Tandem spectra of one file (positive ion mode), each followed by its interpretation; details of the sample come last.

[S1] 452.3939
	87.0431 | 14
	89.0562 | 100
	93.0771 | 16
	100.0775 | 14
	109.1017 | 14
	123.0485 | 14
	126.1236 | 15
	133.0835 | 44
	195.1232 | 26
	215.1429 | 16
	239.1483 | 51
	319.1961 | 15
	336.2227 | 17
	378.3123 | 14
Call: Ion formula probably C24H54NO6+. Some main peaks are unassigned, so the spectrum may be mixed. Eluted at 8.5 min.

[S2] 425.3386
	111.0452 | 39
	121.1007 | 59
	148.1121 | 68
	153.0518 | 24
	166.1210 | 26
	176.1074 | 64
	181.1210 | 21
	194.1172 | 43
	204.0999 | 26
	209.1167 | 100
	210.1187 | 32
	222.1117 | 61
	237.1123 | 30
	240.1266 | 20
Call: Low-mass fragments fit 148.1121 C10H14N+, 121.1007 C9H13+. No formula scored well. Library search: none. Eluted at 9.1 min.

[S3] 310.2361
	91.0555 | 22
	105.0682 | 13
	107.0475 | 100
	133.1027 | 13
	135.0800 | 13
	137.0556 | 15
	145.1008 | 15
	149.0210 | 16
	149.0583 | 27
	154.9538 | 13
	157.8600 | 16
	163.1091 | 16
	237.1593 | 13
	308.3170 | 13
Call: Ion formula probably C18H32NO3+. A better scan would help confirm this. Some main peaks are unassigned, so the spectrum may be mixed. Eluted at 7.5 min.

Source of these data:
Source given for the study: Pseudomonas aeruginosa group
MS platform: maXis
Study design: Sputum samples from people with cystic fibrosis, healthy controls and a control group were grown in artificial media mimicking the CF lung at different pH values. The design tests how medium pH affects the metabolome of the resulting cultures. Raw sputum samples are also included.
Setting: pH 7
Material: sputum culture in artificial CF medium
Study: WinCF pH Experiments
Repository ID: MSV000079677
